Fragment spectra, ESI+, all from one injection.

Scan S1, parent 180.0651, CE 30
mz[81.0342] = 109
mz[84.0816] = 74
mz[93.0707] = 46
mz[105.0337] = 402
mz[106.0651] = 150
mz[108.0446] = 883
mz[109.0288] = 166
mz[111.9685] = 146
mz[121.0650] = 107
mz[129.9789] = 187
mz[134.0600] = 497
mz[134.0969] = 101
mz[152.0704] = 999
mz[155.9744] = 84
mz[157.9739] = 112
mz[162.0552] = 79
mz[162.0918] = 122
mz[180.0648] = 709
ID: C9H10NO3+; most likely C9H9NO3 as [M+H]+. No structure assigned. Retention 4.4 min.
Assigned peaks: 81.0342 = C5H5O+ loss of C4H5NO2; 93.0707 = C7H9+ loss of C2HNO3; 105.0337 = C7H5O+ loss of C2H5NO2; 106.0651 = C7H8N+ loss of C2H2O3; 108.0446 = C6H6NO+ loss of C3H4O2; 109.0288 = C6H5O2+ loss of C3H5NO; 121.0650 = C8H9O+ loss of CHNO2; 134.0600 = C8H8NO+ loss of CH2O2; 152.0704 = C8H10NO2+ loss of CO; 162.0552 = C9H8NO2+ loss of H2O; 180.0648 = C9H10NO3+ precursor
Chance of each structure for C9H9NO3 [M+H]+: Hippuric acid, O=C(O)CNC(=O)c1ccccc1 (0.10); CC1C(=O)OCc2ccc(C=O)n21 (0.10); N-(3,4-dihydroxyphenyl)prop-2-enamide, C=CC(=O)Nc1ccc(O)c(O)c1 (0.04); something else (0.76)

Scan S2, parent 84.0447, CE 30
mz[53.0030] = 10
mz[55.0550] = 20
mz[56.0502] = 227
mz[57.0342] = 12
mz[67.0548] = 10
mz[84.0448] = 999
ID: C4H6NO+; most likely C4H5NO as [M+H]+. No structure assigned. Retention 4.4 min.
Assigned peaks: 53.0030 = C3HO+ loss of CH5N; 56.0502 = C3H6N+ loss of CO; 57.0342 = C3H5O+ loss of HCN; 84.0448 = C4H6NO+ precursor

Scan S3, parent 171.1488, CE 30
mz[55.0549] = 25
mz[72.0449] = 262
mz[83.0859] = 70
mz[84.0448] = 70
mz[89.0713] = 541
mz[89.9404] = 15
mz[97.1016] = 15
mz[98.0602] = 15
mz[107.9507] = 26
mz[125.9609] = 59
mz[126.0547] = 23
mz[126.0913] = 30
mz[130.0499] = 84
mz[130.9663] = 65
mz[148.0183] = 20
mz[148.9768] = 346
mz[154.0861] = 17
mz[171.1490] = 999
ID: Tentative composition C9H19N2O+. Retention 4.4 min.
Assigned peaks: 55.0549 = C4H7+ loss of C5H12N2O; 72.0449 = C3H6NO+ loss of C6H13N; 83.0859 = C6H11+ loss of C3H8N2O; 84.0448 = C4H6NO+ loss of C5H13N; 89.0713 = C3H9N2O+ loss of C6H10; 126.0913 = C7H12NO+ loss of C2H7N; 171.1490 = C9H19N2O+ precursor
Chance of each structure for C9H18N2O [M+H]+: 3-Cyclohexyl-1,1-dimethylurea, CN(C)C(=O)NC1CCCCC1 (0.39); something else (0.61)

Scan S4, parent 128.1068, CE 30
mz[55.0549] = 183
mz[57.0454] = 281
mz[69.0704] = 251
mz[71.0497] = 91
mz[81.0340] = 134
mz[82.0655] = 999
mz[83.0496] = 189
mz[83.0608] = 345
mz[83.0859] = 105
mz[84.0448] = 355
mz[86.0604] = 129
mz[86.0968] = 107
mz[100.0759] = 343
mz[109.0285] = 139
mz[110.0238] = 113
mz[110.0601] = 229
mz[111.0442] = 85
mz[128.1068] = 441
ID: C7H14NO+; most likely C7H13NO as [M+H]+. No structure assigned. The spectrum may be mixed. Retention 4.4 min.
Assigned peaks: 55.0549 = C4H7+ loss of C3H7NO; 69.0704 = C5H9+ loss of C2H5NO; 71.0497 = C4H7O+ loss of C3H7N; 82.0655 = C5H8N+ loss of C2H6O; 83.0496 = C5H7O+ loss of C2H7N; 83.0859 = C6H11+ loss of CH3NO; 84.0448 = C4H6NO+ loss of C3H8; 86.0604 = C4H8NO+ loss of C3H6; 86.0968 = C5H12N+ loss of C2H2O; 100.0759 = C5H10NO+ loss of C2H4; 128.1068 = C7H14NO+ precursor

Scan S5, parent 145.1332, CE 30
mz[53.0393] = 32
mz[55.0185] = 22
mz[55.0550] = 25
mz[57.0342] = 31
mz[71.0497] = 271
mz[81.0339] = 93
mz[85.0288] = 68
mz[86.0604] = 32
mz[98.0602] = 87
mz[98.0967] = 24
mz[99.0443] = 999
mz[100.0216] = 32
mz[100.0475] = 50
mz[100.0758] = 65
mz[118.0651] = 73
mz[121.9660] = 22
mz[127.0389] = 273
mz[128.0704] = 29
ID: Composition C7H17N2O+; not identified further. This ion alone may not settle the call. Some main peaks are unassigned, so the spectrum may be mixed. The spectrum may be mixed. Retention 4.4 min.

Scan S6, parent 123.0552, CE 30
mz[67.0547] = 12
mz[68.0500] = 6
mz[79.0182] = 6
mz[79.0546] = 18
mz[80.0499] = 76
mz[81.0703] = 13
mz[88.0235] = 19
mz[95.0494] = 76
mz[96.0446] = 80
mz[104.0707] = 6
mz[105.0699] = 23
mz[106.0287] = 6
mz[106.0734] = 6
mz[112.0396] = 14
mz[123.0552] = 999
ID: Tentatively Nicotinamide, NC(=O)c1cccnc1 (C6H6N2O, [M+H]+). Likely class: Pyridines and derivatives. Retention 4.4 min.
Assigned peaks: 67.0547 = C5H7+ loss of CN2O; 68.0500 = C4H6N+ loss of C2HNO; 79.0182 = C5H3O+ loss of CH4N2; 80.0499 = C5H6N+ loss of HNCO; 96.0446 = C5H6NO+ loss of HCN; 106.0287 = C6H4NO+ loss of NH3; 123.0552 = C6H7N2O+ precursor
Chance of each structure for C6H6N2O [M+H]+: Nicotinamide, NC(=O)c1cccnc1 (0.65); something else (0.35)

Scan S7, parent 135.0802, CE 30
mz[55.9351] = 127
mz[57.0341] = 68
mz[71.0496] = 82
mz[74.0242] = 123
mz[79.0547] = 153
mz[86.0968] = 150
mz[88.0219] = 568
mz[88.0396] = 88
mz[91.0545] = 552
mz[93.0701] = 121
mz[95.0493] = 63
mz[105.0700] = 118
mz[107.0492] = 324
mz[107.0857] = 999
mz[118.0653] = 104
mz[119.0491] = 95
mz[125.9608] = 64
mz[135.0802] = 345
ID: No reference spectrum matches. No confident formula. Losses from the precursor: CO to 107.0857, C2H4 to 107.0492. Small ions: 107.0857 C8H11+, 107.0492 C7H7O+, 105.0700 C8H9+, 95.0493 C6H7O+, 93.0701 C7H9+, 91.0545 C7H7+, 86.0968 C5H12N+, 79.0547 C6H7+, 71.0496 C4H7O+, 57.0341 C3H5O+. Possible markers: 91.0545 (benzyl or tropylium). The spectrum may be mixed. Retention 4.4 min.

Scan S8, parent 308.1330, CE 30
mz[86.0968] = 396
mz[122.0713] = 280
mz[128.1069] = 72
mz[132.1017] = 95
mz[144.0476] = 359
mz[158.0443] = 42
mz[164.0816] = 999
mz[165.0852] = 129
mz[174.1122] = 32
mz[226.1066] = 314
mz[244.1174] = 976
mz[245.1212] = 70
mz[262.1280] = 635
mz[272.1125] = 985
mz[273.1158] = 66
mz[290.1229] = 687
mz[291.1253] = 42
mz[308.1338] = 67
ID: C12H22NO8+; most likely C12H21NO8 as [M+H]+. No structure assigned. Likely class: Carboxylic acids and derivatives. Retention 4.3 min.
Assigned peaks: 86.0968 = C5H12N+; 128.1069 = C7H14NO+ loss of C5H8O7; 132.1017 = C6H14NO2+ loss of C6H8O6; 158.0443 = C6H8NO4+ loss of C6H14O4; 244.1174 = C11H18NO5+ loss of CH2O2 + H2O; 262.1280 = C11H20NO6+ loss of CH2O2; 272.1125 = C12H18NO6+ loss of 2 H2O; 290.1229 = C12H20NO7+ loss of H2O; 308.1338 = C12H22NO8+ precursor
Chance of each structure for C12H21NO8 [M+H]+: CC(C)CC(NC(=O)C1OC(O)C(O)C(O)C1O)C(=O)O (in silico) (0.10); something else (0.90)

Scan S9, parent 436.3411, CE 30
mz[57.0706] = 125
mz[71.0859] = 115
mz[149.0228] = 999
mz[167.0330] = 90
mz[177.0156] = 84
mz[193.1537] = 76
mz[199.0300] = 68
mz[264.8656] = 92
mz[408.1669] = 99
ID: C26H46NO4+; most likely C26H42O4 as [M+NH4]+. No structure assigned. A better scan would help confirm this. Retention 4.3 min.
Assigned peaks: 57.0706 = C4H9+; 71.0859 = C5H11+; 149.0228 = C8H5O3+
Chance of each structure for C26H42O4 [M+NH4]+: Dinonyl phthalate, CCCCCCCCCOC(=O)c1ccccc1C(=O)OCCCCCCCCC (0.10); Octyl decyl phthalate, CCCCCCCCCCOC(=O)c1ccccc1C(=O)OCCCCCCCC (0.05); 1-O-heptyl 2-O-undecyl benzene-1,2-dicarboxylate, CCCCCCCCCCCOC(=O)c1ccccc1C(=O)OCCCCCCC (0.03); bis(2-ethylheptyl) benzene-1,2-dicarboxylate, CCCCCC(CC)COC(=O)c1ccccc1C(=O)OCC(CC)CCCCC (0.03); something else (0.79)

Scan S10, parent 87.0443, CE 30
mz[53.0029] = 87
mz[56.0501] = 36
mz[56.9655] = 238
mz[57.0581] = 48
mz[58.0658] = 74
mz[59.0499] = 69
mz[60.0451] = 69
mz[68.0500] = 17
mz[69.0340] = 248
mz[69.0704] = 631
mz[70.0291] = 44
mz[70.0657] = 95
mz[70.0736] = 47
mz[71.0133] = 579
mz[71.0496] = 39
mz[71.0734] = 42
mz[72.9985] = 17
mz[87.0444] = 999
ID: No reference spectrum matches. No confident formula. Losses from the precursor: H2O to 69.0340, CO to 59.0499. Small ions: 71.0496 C4H7O+, 71.0133 C3H3O2+, 69.0340 C4H5O+. Retention 4.4 min.

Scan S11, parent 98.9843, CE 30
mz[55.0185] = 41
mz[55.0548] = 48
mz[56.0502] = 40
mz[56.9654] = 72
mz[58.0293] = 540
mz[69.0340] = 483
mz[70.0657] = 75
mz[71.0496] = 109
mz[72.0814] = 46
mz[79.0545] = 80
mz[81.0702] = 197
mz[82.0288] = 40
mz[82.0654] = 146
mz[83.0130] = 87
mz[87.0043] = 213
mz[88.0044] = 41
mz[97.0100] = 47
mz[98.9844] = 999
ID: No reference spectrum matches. No confident formula. The spectrum may be mixed. Retention 4.3 min.

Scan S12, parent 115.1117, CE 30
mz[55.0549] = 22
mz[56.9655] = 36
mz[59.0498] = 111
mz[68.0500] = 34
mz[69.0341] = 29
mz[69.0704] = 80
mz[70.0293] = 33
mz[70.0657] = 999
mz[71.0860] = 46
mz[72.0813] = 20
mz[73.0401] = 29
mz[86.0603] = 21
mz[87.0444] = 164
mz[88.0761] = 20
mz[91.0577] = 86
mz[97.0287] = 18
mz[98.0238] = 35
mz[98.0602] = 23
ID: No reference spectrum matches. No confident formula. Small ions: 70.0657 C4H8N+, 69.0704 C5H9+, 59.0498 C3H7O+. Possible markers: 70.0657 (proline immonium). The spectrum may be mixed. Retention 4.4 min.

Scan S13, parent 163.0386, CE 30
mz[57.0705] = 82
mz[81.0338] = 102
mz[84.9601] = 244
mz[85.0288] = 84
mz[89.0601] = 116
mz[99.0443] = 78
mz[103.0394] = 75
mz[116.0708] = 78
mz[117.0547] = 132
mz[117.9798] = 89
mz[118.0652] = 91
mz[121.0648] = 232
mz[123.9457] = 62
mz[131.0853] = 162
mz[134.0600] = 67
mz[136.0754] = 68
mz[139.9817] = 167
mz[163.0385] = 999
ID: Composition C9H7O3+; not identified further. This ion alone may not settle the call. The spectrum may be mixed. Retention 4.4 min.

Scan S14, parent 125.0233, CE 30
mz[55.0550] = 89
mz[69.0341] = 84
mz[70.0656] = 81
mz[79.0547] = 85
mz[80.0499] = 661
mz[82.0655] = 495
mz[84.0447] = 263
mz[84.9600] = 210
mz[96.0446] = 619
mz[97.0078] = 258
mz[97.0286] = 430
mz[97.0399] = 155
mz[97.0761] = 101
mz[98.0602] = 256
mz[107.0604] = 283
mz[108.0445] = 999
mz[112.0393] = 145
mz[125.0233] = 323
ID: Tentative composition C6H5O3+. This ion alone may not settle the call. The spectrum may be mixed. Retention 4.4 min.

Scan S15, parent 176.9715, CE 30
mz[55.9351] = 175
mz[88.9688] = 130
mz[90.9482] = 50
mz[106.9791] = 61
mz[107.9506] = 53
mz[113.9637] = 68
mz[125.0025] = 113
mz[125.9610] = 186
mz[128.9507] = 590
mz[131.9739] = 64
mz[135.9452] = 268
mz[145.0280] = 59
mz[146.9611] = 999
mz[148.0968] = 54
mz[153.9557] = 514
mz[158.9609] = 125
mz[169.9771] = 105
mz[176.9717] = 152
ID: Reads as inorganic or metal-containing ion. Retention 4.4 min.

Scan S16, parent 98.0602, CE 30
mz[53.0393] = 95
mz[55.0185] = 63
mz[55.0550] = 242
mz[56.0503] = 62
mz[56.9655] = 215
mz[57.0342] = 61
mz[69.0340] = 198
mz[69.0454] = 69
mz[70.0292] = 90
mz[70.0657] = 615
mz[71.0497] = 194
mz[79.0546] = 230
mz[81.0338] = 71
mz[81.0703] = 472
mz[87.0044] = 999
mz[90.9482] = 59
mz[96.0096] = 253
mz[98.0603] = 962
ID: Composition C5H8NO+; not identified further. Possibly formed in the source. The spectrum may be mixed. Retention 4.4 min.

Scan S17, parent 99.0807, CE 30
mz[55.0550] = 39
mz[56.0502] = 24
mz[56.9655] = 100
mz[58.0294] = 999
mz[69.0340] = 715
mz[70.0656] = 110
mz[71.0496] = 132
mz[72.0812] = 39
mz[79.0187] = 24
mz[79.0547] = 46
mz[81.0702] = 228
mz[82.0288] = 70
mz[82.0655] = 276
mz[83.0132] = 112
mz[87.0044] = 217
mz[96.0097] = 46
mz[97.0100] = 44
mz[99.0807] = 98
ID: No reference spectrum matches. No confident formula. Small ions: 81.0702 C6H9+, 71.0496 C4H7O+, 70.0656 C4H8N+, 69.0340 C4H5O+. The spectrum may be mixed. Retention 4.4 min.

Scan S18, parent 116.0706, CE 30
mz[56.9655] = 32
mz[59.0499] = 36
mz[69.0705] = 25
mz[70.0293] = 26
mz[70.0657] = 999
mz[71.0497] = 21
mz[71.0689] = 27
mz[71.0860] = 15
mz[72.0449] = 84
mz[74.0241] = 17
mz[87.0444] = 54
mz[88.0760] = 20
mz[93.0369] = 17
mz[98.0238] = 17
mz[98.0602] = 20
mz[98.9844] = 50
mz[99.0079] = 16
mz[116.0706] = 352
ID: [M+H]+ of C5H9NO2, probably Proline, O=C(O)C1CCCN1. Likely class: Carboxylic acids and derivatives. Retention 4.4 min.
Assigned peaks: 70.0657 = C4H8N+ pyrrolinium (proline/pyrrolidine immonium); 72.0449 = C3H6NO+ loss of C2H4O; 87.0444 = C4H7O2+ loss of CH3N; 116.0706 = C5H10NO2+ precursor
Chance of each structure for C5H9NO2 [M+H]+: Proline, O=C(O)C1CCCN1 (0.81); something else (0.19)

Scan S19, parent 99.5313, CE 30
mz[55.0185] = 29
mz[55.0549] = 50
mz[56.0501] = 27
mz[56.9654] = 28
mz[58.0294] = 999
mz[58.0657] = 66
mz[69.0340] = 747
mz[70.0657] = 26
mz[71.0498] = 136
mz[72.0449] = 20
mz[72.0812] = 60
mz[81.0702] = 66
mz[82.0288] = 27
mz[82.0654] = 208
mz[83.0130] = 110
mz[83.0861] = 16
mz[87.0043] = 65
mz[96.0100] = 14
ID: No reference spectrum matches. No confident formula. The spectrum may be mixed. Retention 4.4 min.

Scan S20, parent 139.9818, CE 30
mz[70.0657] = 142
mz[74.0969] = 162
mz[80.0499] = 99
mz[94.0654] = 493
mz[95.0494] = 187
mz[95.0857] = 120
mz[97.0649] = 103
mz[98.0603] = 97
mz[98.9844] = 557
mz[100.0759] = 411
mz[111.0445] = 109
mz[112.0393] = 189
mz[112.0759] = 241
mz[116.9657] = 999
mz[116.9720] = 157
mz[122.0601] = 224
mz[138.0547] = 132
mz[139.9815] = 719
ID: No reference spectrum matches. No confident formula. The spectrum may be mixed. Retention 4.4 min.

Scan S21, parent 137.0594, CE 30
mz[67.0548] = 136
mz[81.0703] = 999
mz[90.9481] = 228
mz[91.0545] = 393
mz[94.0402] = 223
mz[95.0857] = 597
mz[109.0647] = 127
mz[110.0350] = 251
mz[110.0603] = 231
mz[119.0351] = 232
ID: C8H9O2+; most likely C8H8O2 as [M+H]+. No structure assigned. The spectrum may be mixed. Retention 4.4 min.

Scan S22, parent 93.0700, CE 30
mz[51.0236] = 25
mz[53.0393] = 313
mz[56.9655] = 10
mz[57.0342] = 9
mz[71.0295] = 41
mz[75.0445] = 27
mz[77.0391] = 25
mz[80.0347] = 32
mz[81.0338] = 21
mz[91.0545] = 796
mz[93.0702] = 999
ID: Composition C7H9+; not identified further. Retention 4.4 min.

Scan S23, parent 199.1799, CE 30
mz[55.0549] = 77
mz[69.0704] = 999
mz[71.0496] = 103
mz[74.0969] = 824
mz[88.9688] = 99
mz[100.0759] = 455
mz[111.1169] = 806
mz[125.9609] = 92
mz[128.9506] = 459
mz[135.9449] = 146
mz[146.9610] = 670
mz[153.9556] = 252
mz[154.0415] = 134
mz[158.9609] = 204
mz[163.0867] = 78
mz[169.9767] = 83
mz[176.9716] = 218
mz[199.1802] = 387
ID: C11H23N2O+; most likely C11H22N2O as [M+H]+. No structure assigned. The spectrum may be mixed. Retention 4.4 min.
Assigned peaks: 55.0549 = C4H7+ loss of C7H16N2O; 69.0704 = C5H9+ loss of C6H14N2O; 71.0496 = C4H7O+ loss of C7H16N2; 74.0969 = C4H12N+ loss of C7H11NO; 100.0759 = C5H10NO+ loss of C6H13N; 111.1169 = C8H15+ loss of C3H8N2O; 199.1802 = C11H23N2O+ precursor

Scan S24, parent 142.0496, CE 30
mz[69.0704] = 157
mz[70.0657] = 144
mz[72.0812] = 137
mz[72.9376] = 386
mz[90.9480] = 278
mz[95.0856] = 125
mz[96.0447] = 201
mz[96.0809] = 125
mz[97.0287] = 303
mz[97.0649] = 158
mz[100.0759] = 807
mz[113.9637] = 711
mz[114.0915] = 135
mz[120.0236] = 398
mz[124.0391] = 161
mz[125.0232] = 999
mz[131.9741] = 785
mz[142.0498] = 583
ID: Tentative composition C6H8NO3+. Some main peaks are unassigned, so the spectrum may be mixed. The spectrum may be mixed. Retention 4.4 min.

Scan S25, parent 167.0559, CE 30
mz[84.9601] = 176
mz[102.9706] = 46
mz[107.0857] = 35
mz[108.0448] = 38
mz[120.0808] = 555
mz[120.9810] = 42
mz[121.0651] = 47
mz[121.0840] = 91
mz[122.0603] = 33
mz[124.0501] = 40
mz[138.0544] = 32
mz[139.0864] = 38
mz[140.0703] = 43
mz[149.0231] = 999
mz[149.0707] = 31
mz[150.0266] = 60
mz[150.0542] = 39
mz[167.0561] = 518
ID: C6H7N4O2+; most likely C6H6N4O2 as [M+H]+. No structure assigned. The spectrum may be mixed. Retention 4.4 min.
Chance of each structure for C6H6N4O2 [M+H]+: 9-Methylxanthine, Cn1cnc2c(=O)[nH]c(=O)[nH]c21 (0.05); 3-Methylxanthine, Cn1c(=O)[nH]c(=O)c2[nH]cnc21 (0.05); 7-methylxanthine, Cn1cnc2nc(O)nc(O)c21 (0.04); something else (0.86)

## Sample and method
Organism or sample type: Mus musculus
MS platform: Thermo Q Exactive Orbitrap
Run details: strain: C57BL/6; method: positive mode; time: day 21 after surgery; material: kidney; treatment: unilateral ischemia-reperfusion (UIR)
Data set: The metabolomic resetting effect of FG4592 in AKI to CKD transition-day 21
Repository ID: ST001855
